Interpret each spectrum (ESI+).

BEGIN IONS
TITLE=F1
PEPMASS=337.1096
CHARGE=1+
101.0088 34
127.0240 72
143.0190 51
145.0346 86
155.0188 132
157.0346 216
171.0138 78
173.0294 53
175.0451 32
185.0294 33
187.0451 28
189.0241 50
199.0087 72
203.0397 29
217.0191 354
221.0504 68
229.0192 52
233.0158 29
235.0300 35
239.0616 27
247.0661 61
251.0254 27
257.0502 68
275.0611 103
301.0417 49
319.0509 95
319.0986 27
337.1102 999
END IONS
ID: Best ion formula, uncertain: C11H22NaO10+. This ion alone may not settle the call. Confidence 0.62. Observed at 45 s.
Assigned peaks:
127.0240 = C2H7O6+
143.0190 = C2H7O7+
155.0188 = C3H7O7+
157.0346 = C3H9O7+
171.0138 = C3H7O8+
173.0294 = C3H9O8+
185.0294 = C4H9O8+
187.0451 = C4H11O8+
189.0241 = C3H9O9+
199.0087 = C4H7O9+
203.0397 = C4H11O9+
217.0191 = C4H9O10+
229.0192 = C5H9O10+
247.0661 = C6H15O10+ loss of C5H7Na
257.0502 = C7H13O10+ loss of C4H9Na
337.1102 = precursor

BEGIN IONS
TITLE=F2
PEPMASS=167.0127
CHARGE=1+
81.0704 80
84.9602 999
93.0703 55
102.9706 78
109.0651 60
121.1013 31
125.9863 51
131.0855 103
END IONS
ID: Likely calcium adduct ion: CaC5H7N2O2+. Confidence 0.76. Observed at 94 s.

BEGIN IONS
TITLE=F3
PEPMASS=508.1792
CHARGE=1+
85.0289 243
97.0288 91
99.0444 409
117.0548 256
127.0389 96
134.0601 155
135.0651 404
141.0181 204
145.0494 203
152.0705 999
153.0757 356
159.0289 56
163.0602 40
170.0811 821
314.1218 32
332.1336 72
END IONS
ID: By mass alone: 170.0811 C8H12NO3+, 159.0289 C6H7O5+, 152.0705 C8H10NO2+, 145.0494 C6H9O4+, 141.0181 C6H5O4+, 135.0651 C5H11O4+, 127.0389 C6H7O3+, 117.0548 C5H9O3+, 99.0444 C5H7O2+, 97.0288 C5H5O2+, 85.0289 C4H5O2+. Formula candidates: C24H30NO11+ (96% of fragment height). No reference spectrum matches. Observed at 42 s.

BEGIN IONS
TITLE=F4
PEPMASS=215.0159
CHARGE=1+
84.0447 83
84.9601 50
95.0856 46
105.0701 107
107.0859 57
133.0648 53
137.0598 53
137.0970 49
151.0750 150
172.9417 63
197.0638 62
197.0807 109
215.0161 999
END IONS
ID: Likely inorganic or metal-containing ion. This scan alone may not settle the call. Confidence 0.78. Observed at 102 s.

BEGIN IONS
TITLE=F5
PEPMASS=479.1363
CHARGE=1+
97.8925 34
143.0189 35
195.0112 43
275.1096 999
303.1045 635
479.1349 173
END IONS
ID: C17H28NaO14+; most likely C17H28O14 as [M+Na]+. No structure assigned. This ion alone may not settle the call. Confidence 0.78. Observed at 55 s.
Assigned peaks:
195.0112 = C3H8NaO8+
275.1096 = C10H20NaO7+
303.1045 = C11H20NaO8+
479.1349 = precursor

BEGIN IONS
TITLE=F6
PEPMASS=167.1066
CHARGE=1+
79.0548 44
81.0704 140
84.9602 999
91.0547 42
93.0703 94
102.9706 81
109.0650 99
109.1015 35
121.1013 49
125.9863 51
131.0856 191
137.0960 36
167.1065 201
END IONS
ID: C10H15O2+; most likely C10H14O2 as [M+H]+. No structure assigned. Some main peaks are unassigned, so the spectrum may be mixed. Observed at 91 s.

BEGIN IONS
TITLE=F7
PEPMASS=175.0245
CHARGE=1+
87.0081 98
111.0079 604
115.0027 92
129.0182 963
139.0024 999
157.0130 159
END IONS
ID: Mass differences fit CH2O2 to 129.0182, CH2O2 + H2O to 111.0079. By mass alone: 129.0182 C5H5O4+, 115.0027 C4H3O4+, 111.0079 C5H3O3+, 87.0081 C3H3O3+. Formula: undetermined. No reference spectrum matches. Observed at 48 s.

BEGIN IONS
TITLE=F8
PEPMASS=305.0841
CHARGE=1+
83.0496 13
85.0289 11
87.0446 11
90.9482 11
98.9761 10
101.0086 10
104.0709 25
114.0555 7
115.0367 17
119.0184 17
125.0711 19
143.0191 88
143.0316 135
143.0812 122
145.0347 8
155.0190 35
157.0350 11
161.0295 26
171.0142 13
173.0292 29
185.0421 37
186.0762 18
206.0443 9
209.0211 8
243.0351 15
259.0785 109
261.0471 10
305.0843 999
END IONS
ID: Best ion formula, uncertain: C10H18NaO9+. Confidence 0.80. Observed at 42 s.
Assigned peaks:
83.0496 = C5H7O+
85.0289 = C4H5O2+
87.0446 = C4H7O2+
115.0367 = C3H8NaO3+
143.0191 = C2H7O7+
143.0316 = C4H8NaO4+
155.0190 = C3H7O7+
157.0350 = C3H9O7+
171.0142 = C3H7O8+
173.0292 = C3H9O8+
185.0421 = C6H10NaO5+
259.0785 = C9H16NaO7+ loss of CH2O2
305.0843 = precursor

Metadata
Source: Stachytarpheta cayennensis
Instrument: Q Exactive
Sample metadata: extract: methanol-water (4:1); material: plant; latitude and longitude as deposited: 21.62 N, 158.01 W; method: C18 reverse phase, positive mode, Q Exactive
Title: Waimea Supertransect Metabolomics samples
